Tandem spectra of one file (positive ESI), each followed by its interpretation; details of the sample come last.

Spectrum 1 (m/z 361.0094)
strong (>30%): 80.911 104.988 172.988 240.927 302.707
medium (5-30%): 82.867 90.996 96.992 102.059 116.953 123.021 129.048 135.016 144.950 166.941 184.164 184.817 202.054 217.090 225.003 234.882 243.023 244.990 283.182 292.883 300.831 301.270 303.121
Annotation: Reads as inorganic or metal-containing ion. This scan alone may not settle the call. Eluted at 543 s.

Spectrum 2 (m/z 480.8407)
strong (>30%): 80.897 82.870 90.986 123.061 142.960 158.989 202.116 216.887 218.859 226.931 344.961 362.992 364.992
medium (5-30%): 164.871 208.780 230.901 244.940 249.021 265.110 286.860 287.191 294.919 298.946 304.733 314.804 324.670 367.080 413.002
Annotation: Reads as inorganic or metal-containing ion. Eluted at 543 s.

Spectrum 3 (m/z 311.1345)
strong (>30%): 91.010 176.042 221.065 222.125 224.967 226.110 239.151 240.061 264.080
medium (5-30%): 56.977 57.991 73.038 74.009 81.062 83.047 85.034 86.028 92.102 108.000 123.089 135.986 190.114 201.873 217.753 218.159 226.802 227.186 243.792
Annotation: Reads as siloxane background ion. This scan alone may not settle the call. Eluted at 544 s.

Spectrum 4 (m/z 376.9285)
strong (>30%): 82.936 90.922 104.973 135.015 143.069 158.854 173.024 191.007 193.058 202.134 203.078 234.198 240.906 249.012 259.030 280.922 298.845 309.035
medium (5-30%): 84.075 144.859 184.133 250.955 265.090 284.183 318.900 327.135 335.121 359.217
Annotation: Reads as inorganic or metal-containing ion. This scan alone may not settle the call. Eluted at 544 s.

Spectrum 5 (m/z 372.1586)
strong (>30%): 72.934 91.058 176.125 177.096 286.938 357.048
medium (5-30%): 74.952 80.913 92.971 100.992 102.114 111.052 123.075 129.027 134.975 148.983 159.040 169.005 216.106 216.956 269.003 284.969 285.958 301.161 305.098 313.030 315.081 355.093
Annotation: The ion is C19H23ClN5O+. This scan alone may not settle the call. Much of the strong signal is not assigned to this ion. Eluted at 544 s.

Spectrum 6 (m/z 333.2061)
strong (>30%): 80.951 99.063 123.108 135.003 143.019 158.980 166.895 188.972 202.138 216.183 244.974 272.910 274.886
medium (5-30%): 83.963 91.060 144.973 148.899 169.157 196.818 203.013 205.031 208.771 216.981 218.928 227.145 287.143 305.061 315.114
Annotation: Tentative composition C20H29O4+. Much of the strong signal is not assigned to this ion. Eluted at 544 s.

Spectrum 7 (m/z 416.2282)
strong (>30%): 123.116 [C9H15+] 202.123 [C13H16NO+] 216.054
medium (5-30%): 81.063 119.071 159.005 176.107 [C11H14NO+] 284.130
weak (<5%): 84.031 120.127 142.948 144.937 162.022 242.153 345.998
Annotation: C20H34NO8+; most likely C20H33NO8 as [M+H]+. No structure assigned. This scan alone may not settle the call. Eluted at 544 s.

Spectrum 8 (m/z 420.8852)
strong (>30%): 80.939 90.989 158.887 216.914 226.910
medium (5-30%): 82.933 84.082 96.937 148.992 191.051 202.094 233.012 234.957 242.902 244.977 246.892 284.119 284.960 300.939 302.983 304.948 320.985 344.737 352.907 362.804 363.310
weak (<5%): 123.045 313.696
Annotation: Reads as inorganic or metal-containing ion. Eluted at 544 s.

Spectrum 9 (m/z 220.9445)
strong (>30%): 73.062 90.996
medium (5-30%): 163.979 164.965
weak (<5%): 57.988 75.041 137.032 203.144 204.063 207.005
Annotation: Reads as siloxane background ion. This scan alone may not settle the call. Eluted at 545 s.

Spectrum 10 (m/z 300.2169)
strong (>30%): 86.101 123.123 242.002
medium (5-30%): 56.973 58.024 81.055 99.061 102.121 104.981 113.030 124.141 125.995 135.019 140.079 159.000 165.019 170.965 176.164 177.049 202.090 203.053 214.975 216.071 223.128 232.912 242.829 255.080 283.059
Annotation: Tentative composition C16H30NO4+. Much of the strong signal is not assigned to this ion. Eluted at 545 s.

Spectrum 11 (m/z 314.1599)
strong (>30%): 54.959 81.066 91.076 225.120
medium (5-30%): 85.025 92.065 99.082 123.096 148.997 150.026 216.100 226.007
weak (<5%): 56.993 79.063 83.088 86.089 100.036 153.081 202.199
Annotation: Tentative composition C15H24NO6+. Much of the strong signal is not assigned to this ion. Eluted at 545 s.

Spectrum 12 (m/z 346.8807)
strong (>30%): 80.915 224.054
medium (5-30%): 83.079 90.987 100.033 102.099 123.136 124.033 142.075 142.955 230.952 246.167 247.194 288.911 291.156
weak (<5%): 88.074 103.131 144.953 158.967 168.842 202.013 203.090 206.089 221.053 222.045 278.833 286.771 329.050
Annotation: Reads as inorganic or metal-containing ion. This scan alone may not settle the call. Eluted at 545 s.

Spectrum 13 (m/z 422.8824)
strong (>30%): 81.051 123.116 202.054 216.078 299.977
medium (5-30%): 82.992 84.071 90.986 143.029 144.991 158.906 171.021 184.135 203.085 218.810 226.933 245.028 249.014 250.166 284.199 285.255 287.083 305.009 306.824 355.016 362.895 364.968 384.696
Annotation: Reads as inorganic or metal-containing ion. This scan alone may not settle the call. Eluted at 545 s.

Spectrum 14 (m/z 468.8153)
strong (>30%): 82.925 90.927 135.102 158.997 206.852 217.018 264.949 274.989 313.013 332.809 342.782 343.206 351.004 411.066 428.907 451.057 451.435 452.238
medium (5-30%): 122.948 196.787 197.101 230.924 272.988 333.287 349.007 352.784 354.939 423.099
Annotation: Reads as inorganic or metal-containing ion. This scan alone may not settle the call. Eluted at 545 s.

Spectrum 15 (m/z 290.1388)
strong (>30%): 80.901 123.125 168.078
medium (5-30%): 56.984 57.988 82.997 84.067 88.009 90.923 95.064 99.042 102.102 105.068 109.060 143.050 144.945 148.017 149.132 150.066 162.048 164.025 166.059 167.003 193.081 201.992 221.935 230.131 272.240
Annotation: Tentative composition C16H20NO4+. Much of the strong signal is not assigned to this ion. Eluted at 545 s.

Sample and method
Organism: Homo sapiens
Instrument: Orbitrap Eclipse
Preparation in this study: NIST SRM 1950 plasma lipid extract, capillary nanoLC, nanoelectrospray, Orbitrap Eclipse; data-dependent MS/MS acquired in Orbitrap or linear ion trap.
Method: MS/MS in quadrupole linear ion trap
Material: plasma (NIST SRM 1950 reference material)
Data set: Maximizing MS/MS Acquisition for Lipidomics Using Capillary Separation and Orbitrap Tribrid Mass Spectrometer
